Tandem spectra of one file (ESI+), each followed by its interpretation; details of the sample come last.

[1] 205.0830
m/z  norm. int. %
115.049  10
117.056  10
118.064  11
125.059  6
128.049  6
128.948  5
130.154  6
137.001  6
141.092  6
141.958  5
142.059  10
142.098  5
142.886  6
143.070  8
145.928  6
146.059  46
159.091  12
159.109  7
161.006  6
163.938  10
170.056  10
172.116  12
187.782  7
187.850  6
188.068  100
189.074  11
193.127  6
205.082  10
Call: Best ion formula, uncertain: C10H14NaO3+. This ion alone may not settle the call. Some main peaks are unassigned, so the spectrum may be mixed. It comes off at 1.1 min.

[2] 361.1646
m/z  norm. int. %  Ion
103.051  3
105.032  30  C7H5O+
106.035  5
116.052  12
116.918  3
117.073  3
120.082  3
146.059  3
158.926  3
163.075  100  C10H11O2+ loss of C10H14O4
164.076  9
165.079  3
175.072  3
179.000  3
183.077  3
196.917  3
232.079  2
241.072  2
249.030  2
295.151  3
299.257  3
303.111  2
305.174  2
313.092  3
319.069  3
344.346  3
Call: Best ion formula, uncertain: C20H25O6+. This ion alone may not settle the call. Estimated probability 0.54. It comes off at 1.2 min.

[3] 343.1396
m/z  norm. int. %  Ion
105.031  40
106.034  5
130.064  5
144.055  5
163.074  100  C10H11O2+ loss of C6H12O6
164.078  19
195.093  5
201.045  6
218.006  6
228.017  6
253.841  6
255.084  5  C12H15O6+ loss of C4H8O2
285.289  4
299.987  5
303.225  6
320.060  5
341.037  5
341.184  5
Call: Best ion formula, uncertain: C16H23O8+. This ion alone may not settle the call. Estimated probability 0.51. It comes off at 1.6 min.

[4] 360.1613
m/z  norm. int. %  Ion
105.032  20  C7H5O+
106.034  3
116.050  8
163.074  100  C10H11O2+ loss of C6H15NO6
164.076  11
165.080  6
189.133  2
308.958  2
320.096  2
324.260  2
334.210  2
358.252  2
Call: Best ion formula, uncertain: C16H26NO8+. This scan alone may not settle the call. Estimated probability 0.74. It comes off at 1.8 min.

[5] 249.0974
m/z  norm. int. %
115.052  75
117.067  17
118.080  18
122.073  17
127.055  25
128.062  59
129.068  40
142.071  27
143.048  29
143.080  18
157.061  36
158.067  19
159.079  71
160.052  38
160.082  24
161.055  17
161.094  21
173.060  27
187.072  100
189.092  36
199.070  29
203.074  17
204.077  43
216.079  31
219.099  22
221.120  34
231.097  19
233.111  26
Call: Best ion formula, uncertain: C10H17O7+. This scan alone may not settle the call. It comes off at 2.7 min.

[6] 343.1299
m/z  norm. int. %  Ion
98.971  3
105.032  43
106.033  4
115.053  4
133.074  4
137.057  4
154.004  4
163.074  100
164.077  12
165.082  4
180.076  4
181.049  13  C9H9O4+ loss of C4H15N2NaOS
183.101  4
189.067  4
199.118  4
211.107  4  C10H15N2O3+ loss of C3H9NaO2S
211.168  4  C11H24NaO2+ loss of C2N2O3S
229.024  4
233.073  4
257.009  4
259.081  4
284.986  4
297.029  4
300.061  4
311.082  5
320.092  4
324.152  4
341.305  4
Call: Best ion formula, uncertain: C13H24N2NaO5S+. This spectrum alone may not be enough to confirm it. Estimated probability 0.59. It comes off at 2.7 min.

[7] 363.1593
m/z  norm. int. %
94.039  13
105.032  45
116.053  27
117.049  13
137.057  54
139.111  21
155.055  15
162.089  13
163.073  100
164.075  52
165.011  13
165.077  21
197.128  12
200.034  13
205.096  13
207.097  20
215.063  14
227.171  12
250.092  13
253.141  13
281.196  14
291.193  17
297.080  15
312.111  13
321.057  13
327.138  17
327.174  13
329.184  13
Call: Best ion formula, uncertain: C20H24FO5+. This scan alone may not settle the call. Some main peaks are unassigned, so the spectrum may be mixed. It comes off at 2.9 min.

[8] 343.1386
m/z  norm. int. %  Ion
105.032  67  C7H5O+
106.034  17
109.064  5  C7H9O+
121.097  5
123.008  6
123.121  5
135.076  7
151.007  5
163.075  100  C10H11O2+ loss of C6H12O6
164.076  12
171.104  5
181.086  5  C10H13O3+ loss of C6H10O5
183.095  6
199.062  5
207.094  6
209.142  6
237.220  6
265.019  6
271.167  6
273.156  6
275.154  5
281.186  6
283.123  6
293.202  8
298.113  5
301.307  5
305.202  6
311.181  9
Call: Best ion formula, uncertain: C16H23O8+. Estimated probability 0.61. It comes off at 3.4 min.

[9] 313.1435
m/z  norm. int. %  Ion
91.056  7
105.032  16  C7H5O+
106.033  5
123.085  7
131.086  6  C10H11+ loss of C9H10O4
142.159  7
149.059  100  C9H9O2+ loss of C10H12O2
150.060  15
155.065  6
157.014  6
165.087  7
169.159  6
178.062  7
205.045  6
205.099  6  C16H13+ loss of C3H8O4
209.225  7
252.168  6
253.011  8
261.108  7  C15H17O4+ loss of C4H4
267.163  6
275.203  6
279.154  6
279.236  6
281.176  6
284.993  7
292.115  6
294.287  6
298.209  7
Call: Best ion formula, uncertain: C19H21O4+. This scan alone may not settle the call. Estimated probability 0.83. It comes off at 3.4 min.

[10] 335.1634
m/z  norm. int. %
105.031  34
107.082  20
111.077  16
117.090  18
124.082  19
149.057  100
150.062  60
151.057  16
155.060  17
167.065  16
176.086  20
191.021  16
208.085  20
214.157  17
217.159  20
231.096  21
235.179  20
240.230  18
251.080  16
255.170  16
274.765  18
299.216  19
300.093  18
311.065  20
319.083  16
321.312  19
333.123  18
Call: Best ion formula, uncertain: C20H24NaO3+. This ion alone may not settle the call. It comes off at 3.7 min.

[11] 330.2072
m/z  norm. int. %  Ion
105.033  20  C7H5O+
110.069  2
111.079  3
111.114  2
116.051  2
117.070  3
123.083  2
125.060  3
149.058  100  C9H9O2+ loss of C11H19NO
150.064  8
174.993  2
183.139  3
204.072  3
207.097  2
209.114  7  C12H17O3+ loss of C8H11N
210.046  2
210.117  4
229.075  2
236.244  2
253.217  3
261.941  2
271.028  2
275.165  4
277.178  6  C17H25O3+ loss of C3H3N
292.190  2
295.189  19
296.190  7
297.183  3
Call: Best ion formula, uncertain: C20H28NO3+. Estimated probability 0.86. It comes off at 3.8 min.

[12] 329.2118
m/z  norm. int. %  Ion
105.033  31  C7H5O+
107.049  6  C7H7O+
133.055  9
137.092  7
146.088  6
149.058  100  C9H9O2+ loss of C12H20O
151.149  6  C11H19+ loss of C10H10O3
154.086  6
155.114  7
157.121  11  C9H17O2+ loss of C12H12O
167.104  6  C10H15O2+ loss of C11H14O
174.990  9
178.925  6
195.132  7
247.082  7
247.235  7
251.165  8  C15H23O3+ loss of C6H6
258.253  6
265.217  6
268.155  7
272.082  6
277.176  6  C17H25O3+ loss of C4H4
281.152  6  C19H21O2+ loss of C2H8O
283.126  6
293.211  16
294.215  9
311.219  10
311.321  8
Call: Best ion formula, uncertain: C21H29O3+. Estimated probability 0.71. It comes off at 4.4 min.

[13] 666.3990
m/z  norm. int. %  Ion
98.986  5
124.998  12  C2H6O4P+
125.089  6
137.092  6
161.129  6
163.071  6
166.054  6
181.099  7
184.072  100  C5H15NO4P+
185.073  9
186.078  6
191.076  6
214.958  6  C3H4O9P+
216.093  6
221.129  5
237.121  6  C10H22O4P+
291.212  6
295.701  6
296.245  6
311.282  6
319.217  6
323.180  6
357.166  11
365.134  5
425.318  6  C25H46O3P+
473.886  6
541.780  6
626.925  7
Call: Probably PC 24:2;O3, C32H60NO11P, as [M+H]+. Estimated probability 0.83. It comes off at 6.4 min.

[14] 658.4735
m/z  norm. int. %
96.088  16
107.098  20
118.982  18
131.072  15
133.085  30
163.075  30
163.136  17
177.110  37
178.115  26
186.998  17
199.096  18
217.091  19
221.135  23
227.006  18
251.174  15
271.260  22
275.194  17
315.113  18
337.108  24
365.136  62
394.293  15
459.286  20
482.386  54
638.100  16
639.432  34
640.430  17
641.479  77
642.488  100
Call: Best ion formula, uncertain: C32H68NO12+. This spectrum alone may not be enough to confirm it. It comes off at 6.5 min.

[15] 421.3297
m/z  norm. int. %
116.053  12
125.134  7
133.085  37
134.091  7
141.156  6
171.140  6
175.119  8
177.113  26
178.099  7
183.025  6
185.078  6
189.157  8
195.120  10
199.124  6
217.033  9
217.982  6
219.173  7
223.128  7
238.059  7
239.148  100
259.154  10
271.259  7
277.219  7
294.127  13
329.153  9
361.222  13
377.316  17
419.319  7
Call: Best ion formula, uncertain: C26H45O4+. This scan alone may not settle the call. Some main peaks are unassigned, so the spectrum may be mixed. It comes off at 6.8 min.

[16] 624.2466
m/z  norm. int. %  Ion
105.032  41  C7H5O+
106.036  16
121.097  10
141.112  13
145.099  18  C11H13+
151.070  10
163.074  100  C10H11O2+
164.077  22
199.092  10
213.173  12
221.114  19  C13H17O3+
222.119  14
263.190  10
337.102  36  C20H17O5+
338.106  14
355.283  10  C21H39O4+
365.133  18
369.128  14
370.129  14  C13H24NO11+
409.339  10
410.341  10
427.165  13
427.354  29
428.356  13
445.363  27
607.263  12
621.427  10
622.031  24
Call: Best ion formula, uncertain: C26H42NO16+. This scan alone may not settle the call. Estimated probability 0.78. It comes off at 6.9 min.

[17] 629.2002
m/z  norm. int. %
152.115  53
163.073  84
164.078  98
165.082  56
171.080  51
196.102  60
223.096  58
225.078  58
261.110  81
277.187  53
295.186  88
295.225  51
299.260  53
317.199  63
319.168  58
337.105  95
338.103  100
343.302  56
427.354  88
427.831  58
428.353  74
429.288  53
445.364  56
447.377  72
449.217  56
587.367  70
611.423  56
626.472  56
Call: Best ion formula, uncertain: C26H38NaO16+. This ion alone may not settle the call. It comes off at 6.9 min.

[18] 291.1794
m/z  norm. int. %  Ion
102.048  5
103.053  7  C8H7+ loss of C7H16N4O2
105.073  7
109.066  5  C7H9O+ loss of C8H14N4O
117.029  6
118.042  13
119.045  4
133.064  31  C9H9O+ loss of C6H14N4O
134.066  10
161.058  100  C10H9O2+ loss of C5H14N4
162.059  15
179.069  50
180.073  10
190.126  6
194.042  7
209.147  5
230.069  5
271.171  6
275.144  5
Call: Best ion formula, uncertain: C15H23N4O2+. Estimated probability 0.55. It comes off at 7.2 min.
Ranked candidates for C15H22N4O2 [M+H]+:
  COc1ccc(C=CC(=O)NCCCCNC(=N)N)cc1 (in silico) (16%)
  other (84%)

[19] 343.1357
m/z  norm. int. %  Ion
105.032  25  C7H5O+
106.037  5
133.084  5  C6H13O3+
141.120  5
148.937  7
149.126  5
157.096  5
163.074  100  C10H11O2+ loss of C6H12O6
163.116  5
164.078  14
165.074  5  C6H13O5+ loss of C10H10O3
191.005  5
226.895  5
233.073  6
252.859  6
261.104  7
267.163  5
309.219  6
310.206  6
311.233  5
327.203  4
339.083  6
341.404  5
Call: Best ion formula, uncertain: C16H23O8+. This scan alone may not settle the call. Estimated probability 0.73. It comes off at 8.8 min.

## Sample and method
Organism or sample type: Homo sapiens
MS platform: maXis
Material: skin swab
Project: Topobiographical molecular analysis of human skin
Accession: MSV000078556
